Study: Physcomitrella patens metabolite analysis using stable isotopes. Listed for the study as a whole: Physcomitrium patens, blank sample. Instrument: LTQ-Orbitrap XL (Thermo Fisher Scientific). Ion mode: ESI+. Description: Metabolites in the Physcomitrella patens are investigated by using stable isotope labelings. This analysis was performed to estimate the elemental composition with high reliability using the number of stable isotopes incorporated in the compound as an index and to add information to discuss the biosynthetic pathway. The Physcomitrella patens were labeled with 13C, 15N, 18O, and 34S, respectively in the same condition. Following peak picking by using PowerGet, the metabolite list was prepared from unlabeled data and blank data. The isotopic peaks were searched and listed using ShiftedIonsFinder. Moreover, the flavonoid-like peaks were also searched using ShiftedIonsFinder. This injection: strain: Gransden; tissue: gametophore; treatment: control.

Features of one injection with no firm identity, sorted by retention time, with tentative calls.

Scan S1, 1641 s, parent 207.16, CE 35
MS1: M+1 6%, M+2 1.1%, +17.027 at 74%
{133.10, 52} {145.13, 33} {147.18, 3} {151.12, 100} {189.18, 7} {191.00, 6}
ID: Ion formula probably C10H23O4+. A better scan would help confirm this.

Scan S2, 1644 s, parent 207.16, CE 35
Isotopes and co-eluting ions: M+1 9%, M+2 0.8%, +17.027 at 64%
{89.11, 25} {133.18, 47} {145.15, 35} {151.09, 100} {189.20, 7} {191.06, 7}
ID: Ion formula probably C10H23O4+. A better scan would help confirm this.

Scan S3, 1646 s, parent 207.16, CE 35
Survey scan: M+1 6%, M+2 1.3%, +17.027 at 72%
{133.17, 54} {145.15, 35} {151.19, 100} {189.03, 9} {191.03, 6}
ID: Ion formula probably C10H23O4+. A better scan would help confirm this.

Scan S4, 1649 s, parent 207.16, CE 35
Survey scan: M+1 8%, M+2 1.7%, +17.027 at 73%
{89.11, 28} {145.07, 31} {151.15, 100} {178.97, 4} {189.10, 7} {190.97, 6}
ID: Ion formula probably C10H23O4+. A better scan would help confirm this.

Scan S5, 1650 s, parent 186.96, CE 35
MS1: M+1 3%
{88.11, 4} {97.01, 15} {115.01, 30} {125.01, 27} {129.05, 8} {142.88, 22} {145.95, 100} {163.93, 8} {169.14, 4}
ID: Reads as inorganic or metal-containing ion. A better scan would help confirm this. Estimated probability 0.78.

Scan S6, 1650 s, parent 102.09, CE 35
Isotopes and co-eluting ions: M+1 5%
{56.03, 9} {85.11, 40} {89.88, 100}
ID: Ion formula C5H12NO+; adduct and structure open. A better scan would help confirm this.

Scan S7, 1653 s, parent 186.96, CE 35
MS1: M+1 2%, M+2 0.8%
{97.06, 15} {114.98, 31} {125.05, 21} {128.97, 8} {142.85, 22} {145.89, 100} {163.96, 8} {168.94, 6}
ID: Reads as inorganic or metal-containing ion. Estimated probability 0.65.

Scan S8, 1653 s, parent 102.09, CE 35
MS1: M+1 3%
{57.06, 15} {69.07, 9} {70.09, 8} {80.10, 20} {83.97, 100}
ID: Ion formula C5H12NO+; adduct and structure open. A better scan would help confirm this.

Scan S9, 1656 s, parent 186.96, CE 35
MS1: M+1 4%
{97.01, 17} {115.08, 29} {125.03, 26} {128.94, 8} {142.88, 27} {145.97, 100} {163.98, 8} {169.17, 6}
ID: Reads as inorganic or metal-containing ion. A better scan would help confirm this. Estimated probability 0.78.

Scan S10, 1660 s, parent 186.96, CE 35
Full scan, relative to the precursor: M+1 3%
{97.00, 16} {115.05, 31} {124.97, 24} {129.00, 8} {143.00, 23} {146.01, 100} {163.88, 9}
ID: Reads as inorganic or metal-containing ion. A better scan would help confirm this. Estimated probability 0.78.

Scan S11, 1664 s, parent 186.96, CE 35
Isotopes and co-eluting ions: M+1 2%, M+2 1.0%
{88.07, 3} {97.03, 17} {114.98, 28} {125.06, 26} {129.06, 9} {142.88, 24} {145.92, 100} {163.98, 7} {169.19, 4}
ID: Reads as inorganic or metal-containing ion. A better scan would help confirm this. Estimated probability 0.78.

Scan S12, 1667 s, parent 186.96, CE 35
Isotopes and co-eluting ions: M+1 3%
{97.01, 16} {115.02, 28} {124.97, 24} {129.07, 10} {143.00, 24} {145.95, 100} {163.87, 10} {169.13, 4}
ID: Reads as inorganic or metal-containing ion. A better scan would help confirm this. Estimated probability 0.78.

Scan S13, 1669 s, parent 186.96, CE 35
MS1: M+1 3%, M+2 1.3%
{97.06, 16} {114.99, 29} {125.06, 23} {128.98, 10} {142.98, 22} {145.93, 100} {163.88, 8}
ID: Reads as inorganic or metal-containing ion. A better scan would help confirm this. Estimated probability 0.78.

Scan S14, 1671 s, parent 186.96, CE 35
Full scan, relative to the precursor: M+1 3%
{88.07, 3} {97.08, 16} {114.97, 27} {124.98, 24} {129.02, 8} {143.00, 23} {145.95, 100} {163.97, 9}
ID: Reads as inorganic or metal-containing ion. A better scan would help confirm this. Estimated probability 0.78.

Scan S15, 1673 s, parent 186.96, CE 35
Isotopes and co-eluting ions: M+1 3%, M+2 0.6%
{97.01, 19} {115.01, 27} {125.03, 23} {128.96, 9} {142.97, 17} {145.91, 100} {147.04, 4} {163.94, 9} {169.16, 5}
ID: Reads as inorganic or metal-containing ion. A better scan would help confirm this. Estimated probability 0.78.

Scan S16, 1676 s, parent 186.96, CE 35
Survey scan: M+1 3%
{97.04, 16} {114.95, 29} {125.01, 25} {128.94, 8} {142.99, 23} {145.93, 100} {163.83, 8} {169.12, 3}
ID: Reads as inorganic or metal-containing ion. A better scan would help confirm this. Estimated probability 0.78.

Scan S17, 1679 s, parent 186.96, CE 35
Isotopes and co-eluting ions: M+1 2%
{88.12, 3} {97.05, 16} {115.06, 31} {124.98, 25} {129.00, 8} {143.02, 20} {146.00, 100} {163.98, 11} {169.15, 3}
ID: Reads as inorganic or metal-containing ion. A better scan would help confirm this. Estimated probability 0.78.

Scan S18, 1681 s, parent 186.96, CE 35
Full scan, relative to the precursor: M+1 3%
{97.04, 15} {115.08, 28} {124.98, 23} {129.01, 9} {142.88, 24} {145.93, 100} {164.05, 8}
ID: Reads as inorganic or metal-containing ion. A better scan would help confirm this. Estimated probability 0.78.

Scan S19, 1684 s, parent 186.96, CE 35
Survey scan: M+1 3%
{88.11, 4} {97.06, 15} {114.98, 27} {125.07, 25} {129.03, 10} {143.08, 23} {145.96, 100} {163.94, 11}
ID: Reads as inorganic or metal-containing ion. A better scan would help confirm this. Estimated probability 0.78.
